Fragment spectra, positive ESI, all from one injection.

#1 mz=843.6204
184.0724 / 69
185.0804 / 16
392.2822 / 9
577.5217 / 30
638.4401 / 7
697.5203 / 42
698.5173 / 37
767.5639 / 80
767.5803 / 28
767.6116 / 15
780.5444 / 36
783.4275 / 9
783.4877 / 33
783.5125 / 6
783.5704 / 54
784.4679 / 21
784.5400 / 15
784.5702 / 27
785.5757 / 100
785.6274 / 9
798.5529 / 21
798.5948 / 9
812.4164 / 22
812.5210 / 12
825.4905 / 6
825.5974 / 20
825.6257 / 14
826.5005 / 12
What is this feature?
Tentative composition C46H88N2O9P+. RT = 5.1 min

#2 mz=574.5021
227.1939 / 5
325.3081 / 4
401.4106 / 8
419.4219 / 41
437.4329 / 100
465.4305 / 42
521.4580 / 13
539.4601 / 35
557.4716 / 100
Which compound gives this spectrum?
Likely formula C33H64O6 ([M+NH4]+, ion C33H68NO6+). RT = 4.2 min

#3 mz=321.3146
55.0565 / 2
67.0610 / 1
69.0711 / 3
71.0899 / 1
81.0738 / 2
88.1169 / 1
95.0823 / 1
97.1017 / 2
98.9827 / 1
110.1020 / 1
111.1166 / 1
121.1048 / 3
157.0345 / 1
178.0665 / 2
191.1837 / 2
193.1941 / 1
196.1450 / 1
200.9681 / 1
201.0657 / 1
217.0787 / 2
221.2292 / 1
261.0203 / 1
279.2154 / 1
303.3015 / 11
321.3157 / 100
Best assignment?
Tentative composition C22H41O+. RT = 4.5 min

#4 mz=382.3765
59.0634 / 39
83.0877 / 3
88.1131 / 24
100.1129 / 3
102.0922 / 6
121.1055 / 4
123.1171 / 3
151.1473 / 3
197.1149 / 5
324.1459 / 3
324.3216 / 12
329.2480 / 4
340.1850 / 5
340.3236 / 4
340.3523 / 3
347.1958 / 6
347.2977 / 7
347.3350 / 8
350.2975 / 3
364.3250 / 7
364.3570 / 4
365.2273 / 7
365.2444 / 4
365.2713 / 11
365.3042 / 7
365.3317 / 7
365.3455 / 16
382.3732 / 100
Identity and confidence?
Small ions: 123.1171 C9H15+, 102.0922 C5H12NO+, 100.1129 C6H14N+, 88.1131 C5H14N+. RT = 4.4 min

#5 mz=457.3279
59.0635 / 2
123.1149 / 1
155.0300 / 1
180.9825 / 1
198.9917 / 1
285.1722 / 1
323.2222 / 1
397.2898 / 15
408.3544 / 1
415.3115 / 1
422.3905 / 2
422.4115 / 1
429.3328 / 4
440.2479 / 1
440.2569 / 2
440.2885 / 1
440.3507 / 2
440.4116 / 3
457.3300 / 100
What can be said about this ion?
Tentative composition C27H46NaO4+. This ion alone may not settle the call. RT = 4.5 min

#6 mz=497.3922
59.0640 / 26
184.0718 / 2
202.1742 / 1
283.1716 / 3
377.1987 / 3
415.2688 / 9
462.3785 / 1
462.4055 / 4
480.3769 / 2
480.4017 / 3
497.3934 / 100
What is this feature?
Composition C28H53N2O5+; not identified further. This ion alone may not settle the call. RT = 4.0 min

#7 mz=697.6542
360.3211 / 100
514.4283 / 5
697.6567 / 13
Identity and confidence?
Tentative composition C44H86N2NaO2+. This ion alone may not settle the call. Estimated probability 0.78. RT = 4.5 min.
Annotated peaks: 360.3211 = C22H43NNaO+ | 697.6567 = C44H86N2NaO2+ precursor

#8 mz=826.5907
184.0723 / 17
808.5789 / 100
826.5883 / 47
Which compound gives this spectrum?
Likely formula C46H84NO9P ([M+H]+, ion C46H85NO9P+). Estimated probability 0.84. RT = 5.2 min.
Annotated peaks: 184.0723 = C5H15NO4P+ | 808.5789 = C46H83NO8P+ loss of H2O | 826.5883 = C46H85NO9P+ precursor

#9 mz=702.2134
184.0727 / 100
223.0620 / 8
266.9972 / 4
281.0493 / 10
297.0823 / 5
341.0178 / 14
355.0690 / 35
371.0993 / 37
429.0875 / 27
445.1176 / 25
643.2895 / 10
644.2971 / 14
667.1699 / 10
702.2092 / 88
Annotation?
Reads as siloxane background ion. Estimated probability 0.95. RT = 4.8 min

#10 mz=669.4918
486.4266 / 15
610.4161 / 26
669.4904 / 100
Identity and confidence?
A weak lead: SM 30:1;O2, C35H71N2O6P, [M+Na]+. Estimated probability 0.53. RT = 4.3 min.
Annotated peaks: 610.4161 = C32H62NNaO6P+ loss of C3H9N | 669.4904 = C35H71N2NaO6P+ precursor

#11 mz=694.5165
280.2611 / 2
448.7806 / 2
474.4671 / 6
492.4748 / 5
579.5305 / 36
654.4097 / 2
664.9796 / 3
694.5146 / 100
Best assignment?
Formula candidates: C40H73NO6P+ 0.19. RT = 5.1 min

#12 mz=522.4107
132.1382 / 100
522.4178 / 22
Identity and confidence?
Small ions: 132.1382 C7H18NO+. Formula candidates: C31H56NO5+ 0.13. RT = 4.0 min

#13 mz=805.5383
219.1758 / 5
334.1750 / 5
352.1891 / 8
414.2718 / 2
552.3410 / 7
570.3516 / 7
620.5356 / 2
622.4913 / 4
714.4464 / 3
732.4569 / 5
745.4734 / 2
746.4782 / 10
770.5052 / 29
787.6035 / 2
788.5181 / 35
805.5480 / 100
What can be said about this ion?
Losses from the precursor: NH3 to 788.5181, H2O + NH3 to 770.5052. RT = 4.9 min

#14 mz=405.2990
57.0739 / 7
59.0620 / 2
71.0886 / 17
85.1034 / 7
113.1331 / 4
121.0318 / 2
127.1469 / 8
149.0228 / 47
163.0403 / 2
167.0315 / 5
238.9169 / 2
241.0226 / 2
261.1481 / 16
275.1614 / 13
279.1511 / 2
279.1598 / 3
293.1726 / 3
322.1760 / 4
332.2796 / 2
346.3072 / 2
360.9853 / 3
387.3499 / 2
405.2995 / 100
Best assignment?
Likely formula C25H40O4 ([M+H]+, ion C25H41O4+). Class: Benzene and substituted derivatives. This scan alone may not settle the call. Estimated probability 0.82. RT = 4.4 min.
Annotated peaks: 113.1331 = C8H17+ | 127.1469 = C9H19+ | 149.0228 = C8H5O3+ | 261.1481 = C16H21O3+ loss of C9H20O | 279.1598 = C16H23O4+ loss of C9H18 | 293.1726 = C17H25O4+ loss of C8H16 | 405.2995 = C25H41O4+ precursor

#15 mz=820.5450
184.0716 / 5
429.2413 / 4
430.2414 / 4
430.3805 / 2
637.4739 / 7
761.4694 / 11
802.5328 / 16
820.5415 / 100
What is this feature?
Probably PC 36:4;O, C44H80NO9P, as [M+Na]+. Estimated probability 0.86. RT = 4.0 min.
Annotated peaks: 761.4694 = C41H71NaO9P+ loss of C3H9N | 802.5328 = C44H78NNaO8P+ loss of H2O | 820.5415 = C44H80NNaO9P+ precursor

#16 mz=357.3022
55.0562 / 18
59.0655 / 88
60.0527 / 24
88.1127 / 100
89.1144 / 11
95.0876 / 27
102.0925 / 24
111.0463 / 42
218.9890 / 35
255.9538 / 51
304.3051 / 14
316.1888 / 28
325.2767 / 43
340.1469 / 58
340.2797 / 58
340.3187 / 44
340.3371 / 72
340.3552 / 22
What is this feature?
Losses from the precursor: CH4O to 325.2767. Small ions: 88.1127 C5H14N+. RT = 4.1 min

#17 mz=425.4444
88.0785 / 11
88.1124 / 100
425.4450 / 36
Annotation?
Small ions: 88.1124 C5H14N+. Formula candidates: C27H57N2O+ 0.30. RT = 4.5 min

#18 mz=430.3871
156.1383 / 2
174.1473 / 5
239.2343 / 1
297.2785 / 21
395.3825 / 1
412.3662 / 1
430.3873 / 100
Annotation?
Formula candidates: C25H52NO4+ 0.10. RT = 4.0 min

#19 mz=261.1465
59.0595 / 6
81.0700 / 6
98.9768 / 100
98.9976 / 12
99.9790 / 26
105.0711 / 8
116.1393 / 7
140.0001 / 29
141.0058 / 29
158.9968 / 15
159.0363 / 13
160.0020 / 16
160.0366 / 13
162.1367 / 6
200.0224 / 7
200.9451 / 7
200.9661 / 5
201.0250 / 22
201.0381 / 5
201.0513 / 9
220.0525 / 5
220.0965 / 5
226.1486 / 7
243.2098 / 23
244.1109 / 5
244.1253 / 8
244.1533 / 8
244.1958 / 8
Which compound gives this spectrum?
Small ions: 81.0700 C6H9+, 59.0595 C2H7N2+. RT = 4.0 min

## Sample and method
This injection: run type: pooled QC
Dataset: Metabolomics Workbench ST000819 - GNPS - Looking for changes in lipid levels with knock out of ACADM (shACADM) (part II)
